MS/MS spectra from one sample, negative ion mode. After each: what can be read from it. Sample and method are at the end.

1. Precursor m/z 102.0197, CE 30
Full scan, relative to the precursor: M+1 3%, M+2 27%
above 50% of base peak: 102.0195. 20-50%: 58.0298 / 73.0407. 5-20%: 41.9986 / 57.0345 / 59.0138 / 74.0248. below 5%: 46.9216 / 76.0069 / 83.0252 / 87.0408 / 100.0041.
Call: Neutral losses: CO to 74.0248, HNCO to 59.0138, CO2 to 58.0298, C2H4O2 to 41.9986. Fragments with one fitting formula: 74.0248 C2H4NO2-, 59.0138 C2H3O2-, 58.0298 C2H4NO-. Often a marker: 74.0248 (glycinate); isomers are possible. It comes off at 3.2 min.

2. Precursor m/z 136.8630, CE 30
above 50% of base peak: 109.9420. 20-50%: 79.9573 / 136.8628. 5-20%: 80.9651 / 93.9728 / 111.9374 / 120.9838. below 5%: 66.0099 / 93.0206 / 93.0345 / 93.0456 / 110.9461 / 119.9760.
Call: Reads as inorganic or metal-containing ion. Confidence 0.80. The spectrum may be mixed. It comes off at 3.2 min.

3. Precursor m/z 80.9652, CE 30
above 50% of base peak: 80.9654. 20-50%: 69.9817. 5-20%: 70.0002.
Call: Tentative composition HO3S-. This ion alone may not settle the call. It comes off at 3.2 min.

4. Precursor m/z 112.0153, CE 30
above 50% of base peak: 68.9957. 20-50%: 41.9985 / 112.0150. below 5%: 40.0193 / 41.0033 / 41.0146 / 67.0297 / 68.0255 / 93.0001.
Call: C3H2N3O2-; most likely C3H3N3O2 as [M-H]-. No structure assigned. Much of the strong signal is not assigned to this ion. The spectrum may be mixed. It comes off at 3.2 min.

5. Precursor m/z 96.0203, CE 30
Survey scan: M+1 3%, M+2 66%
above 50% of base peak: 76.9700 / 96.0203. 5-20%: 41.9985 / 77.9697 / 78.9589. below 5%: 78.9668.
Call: Reads as inorganic or metal-containing ion. Confidence 0.80. It comes off at 3.2 min.

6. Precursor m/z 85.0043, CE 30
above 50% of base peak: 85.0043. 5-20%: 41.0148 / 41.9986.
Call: Neutral losses: HNCO to 41.9986, CO2 to 41.0148. Tentative composition C2HN2O2-. Confidence 0.72. The spectrum may be mixed. It comes off at 3.2 min.

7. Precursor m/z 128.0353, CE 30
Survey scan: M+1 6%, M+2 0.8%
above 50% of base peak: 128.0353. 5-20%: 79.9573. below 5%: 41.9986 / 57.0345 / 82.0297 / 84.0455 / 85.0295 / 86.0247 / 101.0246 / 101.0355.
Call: Neutral losses: C2H2O to 86.0247, HNCO to 85.0295, CO2 to 84.0455, CH2O2 to 82.0297. The ion is C5H6NO3-. This scan alone may not settle the call. Confidence 0.95. It comes off at 3.2 min.

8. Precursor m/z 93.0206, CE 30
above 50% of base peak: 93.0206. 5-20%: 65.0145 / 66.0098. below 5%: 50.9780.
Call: Neutral losses: HCN to 66.0098. C3HN4-; most likely C3H2N4 as [M-H]-. No structure assigned. The spectrum may be mixed. It comes off at 3.2 min.

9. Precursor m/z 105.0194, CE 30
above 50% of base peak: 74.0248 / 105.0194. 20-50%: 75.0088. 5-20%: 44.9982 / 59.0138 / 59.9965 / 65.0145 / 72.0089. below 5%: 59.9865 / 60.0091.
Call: Neutral losses: CH2O to 75.0088, CH2O2 to 59.0138, C2H4O2 to 44.9982. The ion is C3H5O4-. It comes off at 3.2 min.

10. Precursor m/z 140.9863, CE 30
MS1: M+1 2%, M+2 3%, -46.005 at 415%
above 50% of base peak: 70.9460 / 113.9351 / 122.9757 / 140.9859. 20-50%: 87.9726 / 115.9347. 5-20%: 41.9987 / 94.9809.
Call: Neutral losses: H2O to 122.9757, CH2O2 to 94.9809. Peaks explained: 122.9757 C2H3O4S-, 94.9809 CH3O3S-. Tentative composition C2H5O5S-. It comes off at 3.2 min.

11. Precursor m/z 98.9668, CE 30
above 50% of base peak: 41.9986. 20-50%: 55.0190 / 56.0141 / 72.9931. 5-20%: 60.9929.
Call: Tentative composition CH2ClO3-. What was isolated is the M+2 isotope of that ion. The spectrum may be mixed. It comes off at 3.2 min.

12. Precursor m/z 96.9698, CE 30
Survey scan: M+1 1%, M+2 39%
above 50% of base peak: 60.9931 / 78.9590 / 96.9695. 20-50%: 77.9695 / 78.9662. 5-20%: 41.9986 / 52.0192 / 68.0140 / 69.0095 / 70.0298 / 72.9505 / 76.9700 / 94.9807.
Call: Neutral losses: H2O to 78.9590, HCl to 60.9931. CH2ClO3-; most likely CH3ClO3 as [M-H]-. No structure assigned. Class: Carboxylic acids and derivatives. Confidence 0.74. It comes off at 3.2 min.
Ranked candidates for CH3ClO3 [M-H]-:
chloromethanetriol, OC(O)(O)Cl 28%
dihydroxymethyl hypochlorite, OC(O)OCl 7%
OOC(O)Cl (in silico) 6%
other 59%

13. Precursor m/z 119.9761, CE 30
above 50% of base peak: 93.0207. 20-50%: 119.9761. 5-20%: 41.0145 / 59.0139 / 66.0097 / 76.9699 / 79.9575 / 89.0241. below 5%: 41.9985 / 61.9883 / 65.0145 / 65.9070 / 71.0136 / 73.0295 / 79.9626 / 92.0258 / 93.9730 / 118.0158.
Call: The ion is C2H2NO3S-. This ion alone may not settle the call. The spectrum may be mixed. It comes off at 3.2 min.

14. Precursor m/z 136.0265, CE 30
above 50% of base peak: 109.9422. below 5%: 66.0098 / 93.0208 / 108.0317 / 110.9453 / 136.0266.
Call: C4H2N5O-; most likely C4H3N5O as [M-H]-. No structure assigned. The spectrum may be mixed. It comes off at 3.2 min.

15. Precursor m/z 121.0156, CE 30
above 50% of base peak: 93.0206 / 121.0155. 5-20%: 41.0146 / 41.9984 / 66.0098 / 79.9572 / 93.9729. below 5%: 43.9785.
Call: Neutral losses: CO to 93.0206. Tentative composition C4HN4O-. Confidence 0.77. The spectrum may be mixed. It comes off at 3.2 min.

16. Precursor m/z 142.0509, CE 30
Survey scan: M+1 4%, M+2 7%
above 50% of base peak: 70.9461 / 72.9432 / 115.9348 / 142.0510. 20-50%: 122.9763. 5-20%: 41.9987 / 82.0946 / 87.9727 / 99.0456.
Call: Neutral losses: HNCO to 99.0456. Fragments with one fitting formula: 99.0456 C5H7O2-. It comes off at 3.2 min.

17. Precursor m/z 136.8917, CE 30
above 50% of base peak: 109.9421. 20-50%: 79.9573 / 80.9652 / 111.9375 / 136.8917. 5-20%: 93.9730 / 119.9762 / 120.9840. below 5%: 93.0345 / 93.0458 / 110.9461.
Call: Reads as inorganic or metal-containing ion. Confidence 0.80. The spectrum may be mixed. It comes off at 3.2 min.

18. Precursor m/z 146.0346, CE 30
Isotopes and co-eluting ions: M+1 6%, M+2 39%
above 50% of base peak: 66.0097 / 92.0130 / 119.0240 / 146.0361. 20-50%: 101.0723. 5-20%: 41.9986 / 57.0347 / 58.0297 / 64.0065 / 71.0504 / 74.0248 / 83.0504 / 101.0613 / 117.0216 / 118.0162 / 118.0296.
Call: Neutral losses: HCN to 119.0240. Fragments with one fitting formula: 83.0504 C5H7O-, 74.0248 C2H4NO2-. Often a marker: 74.0248 (glycinate); isomers are possible. It comes off at 3.2 min.

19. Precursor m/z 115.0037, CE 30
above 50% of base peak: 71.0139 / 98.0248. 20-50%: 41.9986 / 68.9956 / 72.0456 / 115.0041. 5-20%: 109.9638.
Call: Neutral losses: CO2 to 71.0139. The ion is C4H3O4-. The spectrum may be mixed. It comes off at 3.2 min.

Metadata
Mass spectrometer: Thermo Orbitrap Exploris 120
Study design: Untargeted metabolomics of wild-type and CRISPR TIGAR-knockout HT-29 Cl.16E goblet-like colon cells grown in bicarbonate-free DMEM with dialyzed serum. The design compares knockout with wild type, three biological replicates each, to see effects on the pentose phosphate pathway.
Sample metadata: run type: pooled QC; chromatography: HILIC; ACQUITY UPLC BEH Amide (150 x 2.1 mm, 1.7 μm); material: Tumor cells
Study: Comparative Untargeted Metabolomics of TIGAR-Knockout and Control HT29 CL.16E Cells
Accession: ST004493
